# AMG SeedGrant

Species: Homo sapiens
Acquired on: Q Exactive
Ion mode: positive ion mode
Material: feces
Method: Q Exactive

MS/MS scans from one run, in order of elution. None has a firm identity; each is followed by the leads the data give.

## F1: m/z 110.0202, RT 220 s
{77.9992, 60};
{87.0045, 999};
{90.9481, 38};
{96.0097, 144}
Likely magnesium adduct ion: MgC2H4N3O+. Estimated probability 0.92.

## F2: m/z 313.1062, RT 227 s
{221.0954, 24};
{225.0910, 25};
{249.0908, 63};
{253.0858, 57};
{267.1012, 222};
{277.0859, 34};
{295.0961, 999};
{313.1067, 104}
Not annotated.

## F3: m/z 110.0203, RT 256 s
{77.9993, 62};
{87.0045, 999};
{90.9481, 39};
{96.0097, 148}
Likely magnesium adduct ion: MgC2H4N3O+. Estimated probability 0.92.

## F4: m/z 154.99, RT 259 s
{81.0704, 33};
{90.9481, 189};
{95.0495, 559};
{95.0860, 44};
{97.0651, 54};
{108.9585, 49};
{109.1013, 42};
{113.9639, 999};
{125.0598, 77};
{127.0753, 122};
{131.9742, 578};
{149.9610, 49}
Likely iron adduct ion: FeC4H7N2O+. Estimated probability 0.90.

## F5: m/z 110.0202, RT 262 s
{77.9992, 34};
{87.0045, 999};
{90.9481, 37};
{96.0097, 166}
Likely magnesium adduct ion: MgC2H4N3O+. Estimated probability 0.92.

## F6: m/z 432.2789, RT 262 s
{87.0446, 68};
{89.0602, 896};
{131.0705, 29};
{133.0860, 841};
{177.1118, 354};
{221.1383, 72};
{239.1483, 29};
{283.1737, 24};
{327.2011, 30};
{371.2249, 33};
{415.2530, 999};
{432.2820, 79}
Fragments with one fitting formula: 133.0860 C6H13O3+, 89.0602 C4H9O2+, 87.0446 C4H7O2+. Commonly read as 133.0860 (polyethylene glycol unit), 89.0602 (polyethylene glycol unit), though other structures fit.

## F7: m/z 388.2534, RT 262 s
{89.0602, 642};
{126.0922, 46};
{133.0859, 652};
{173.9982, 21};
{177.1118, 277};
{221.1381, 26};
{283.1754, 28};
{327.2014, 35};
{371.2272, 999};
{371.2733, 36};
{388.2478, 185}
Fragments with one fitting formula: 133.0859 C6H13O3+, 89.0602 C4H9O2+. Commonly read as 133.0859 (polyethylene glycol unit), 89.0602 (polyethylene glycol unit), though other structures fit.

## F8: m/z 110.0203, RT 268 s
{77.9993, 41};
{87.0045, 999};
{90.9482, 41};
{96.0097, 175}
Likely magnesium adduct ion: MgC2H4N3O+. Estimated probability 0.92.

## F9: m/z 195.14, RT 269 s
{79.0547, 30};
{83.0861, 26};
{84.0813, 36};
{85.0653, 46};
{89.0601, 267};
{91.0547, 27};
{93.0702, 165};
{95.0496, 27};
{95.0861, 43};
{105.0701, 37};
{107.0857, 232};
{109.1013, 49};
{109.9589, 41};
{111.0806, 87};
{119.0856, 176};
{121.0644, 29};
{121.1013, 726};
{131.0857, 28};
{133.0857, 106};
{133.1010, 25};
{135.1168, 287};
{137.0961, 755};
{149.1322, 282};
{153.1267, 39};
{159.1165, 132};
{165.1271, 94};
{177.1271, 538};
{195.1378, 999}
Fragments with one fitting formula: 121.1013 C9H13+, 119.0856 C9H11+, 111.0806 C7H11O+, 109.1013 C8H13+, 107.0857 C8H11+, 95.0861 C7H11+, 93.0702 C7H9+, 89.0601 C4H9O2+, 85.0653 C5H9O+. Commonly read as 89.0601 (polyethylene glycol unit), though other structures fit.

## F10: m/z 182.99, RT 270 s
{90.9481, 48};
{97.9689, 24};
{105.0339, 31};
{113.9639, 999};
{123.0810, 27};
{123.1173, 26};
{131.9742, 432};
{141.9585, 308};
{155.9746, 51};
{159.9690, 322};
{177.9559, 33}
Reads as inorganic or metal-containing ion. Estimated probability 0.80.

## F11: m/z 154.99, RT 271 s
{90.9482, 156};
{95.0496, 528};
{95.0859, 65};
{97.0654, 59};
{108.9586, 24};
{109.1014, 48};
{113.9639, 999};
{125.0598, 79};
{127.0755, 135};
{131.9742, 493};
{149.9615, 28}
Likely iron adduct ion: FeC4H7N2O+. Estimated probability 0.90.

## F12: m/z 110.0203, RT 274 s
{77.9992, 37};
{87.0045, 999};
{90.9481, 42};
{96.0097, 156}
Likely magnesium adduct ion: MgC2H4N3O+. Estimated probability 0.92.

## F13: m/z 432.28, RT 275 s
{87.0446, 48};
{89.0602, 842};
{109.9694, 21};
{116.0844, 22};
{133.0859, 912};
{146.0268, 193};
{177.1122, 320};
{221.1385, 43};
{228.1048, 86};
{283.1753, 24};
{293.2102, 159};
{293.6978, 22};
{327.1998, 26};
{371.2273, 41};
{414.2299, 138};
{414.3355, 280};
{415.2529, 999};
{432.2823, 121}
Fragments with one fitting formula: 133.0859 C6H13O3+, 89.0602 C4H9O2+. Commonly read as 133.0859 (polyethylene glycol unit), 89.0602 (polyethylene glycol unit), though other structures fit.

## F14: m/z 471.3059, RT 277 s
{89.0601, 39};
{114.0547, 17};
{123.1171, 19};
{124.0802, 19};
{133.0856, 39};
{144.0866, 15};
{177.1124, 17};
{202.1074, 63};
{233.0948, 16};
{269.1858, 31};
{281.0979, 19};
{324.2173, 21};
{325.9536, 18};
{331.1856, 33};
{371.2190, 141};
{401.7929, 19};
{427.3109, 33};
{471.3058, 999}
Fragments with one fitting formula: 123.1171 C9H15+, 114.0547 C5H8NO2+, 89.0601 C4H9O2+. Commonly read as 89.0601 (polyethylene glycol unit), though other structures fit.

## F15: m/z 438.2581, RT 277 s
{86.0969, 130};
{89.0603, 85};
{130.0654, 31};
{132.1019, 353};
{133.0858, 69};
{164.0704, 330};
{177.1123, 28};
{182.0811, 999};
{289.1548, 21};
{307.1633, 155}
Fragments with one fitting formula: 133.0858 C6H13O3+, 132.1019 C6H14NO2+, 89.0603 C4H9O2+, 86.0969 C5H12N+.
